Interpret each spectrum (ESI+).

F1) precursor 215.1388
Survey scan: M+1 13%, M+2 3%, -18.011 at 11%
strong (>30%): 70.0650 [C4H8N+]
weak (<5%): 215.1396 [C10H19N2O3+ precursor]
ID: Ion C10H19N2O3+, likely [M+H]+ of C10H18N2O3; structure open. Likely class: Carboxylic acids and derivatives. It comes off at 17.1 min. Energy setting: 50.
Ranked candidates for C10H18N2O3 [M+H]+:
- H-Pro-Val-OH, CC(C)C(NC(=O)C1CCCN1)C(=O)O (0.12)
- not listed (0.88)

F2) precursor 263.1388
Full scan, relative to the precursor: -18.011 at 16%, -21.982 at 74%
strong (>30%): 70.0650 [C4H8N+]
medium (5-30%): 228.4233
weak (<5%): 51.2119 52.1517 86.0968 [C5H12N+] 94.6006 158.8796
ID: Ion C14H19N2O3+, likely [M+H]+ of C14H18N2O3; structure open. It comes off at 17.1 min. Energy setting: 50.

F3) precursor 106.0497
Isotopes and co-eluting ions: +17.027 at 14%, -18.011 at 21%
strong (>30%): 60.0444 [C2H6NO+ loss of CH2O2]
medium (5-30%): 57.0499 62.0466 63.0065
ID: Ion C3H8NO3+, likely [M+H]+ of C3H7NO3; structure open. Likely class: Carboxylic acids and derivatives. It comes off at 17.1 min. Energy setting: 50.
Ranked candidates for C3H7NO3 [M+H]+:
- SERINE, NC(CO)C(=O)O (0.43)
- not listed (0.57)

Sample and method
Organism or sample type: Escherichia coli
MS platform: Thermo Orbitrap Exploris 240
Sample: time: 4 h; material: culture supernatant; strain: clinical isolate; treatment: untreated growth control
Dataset: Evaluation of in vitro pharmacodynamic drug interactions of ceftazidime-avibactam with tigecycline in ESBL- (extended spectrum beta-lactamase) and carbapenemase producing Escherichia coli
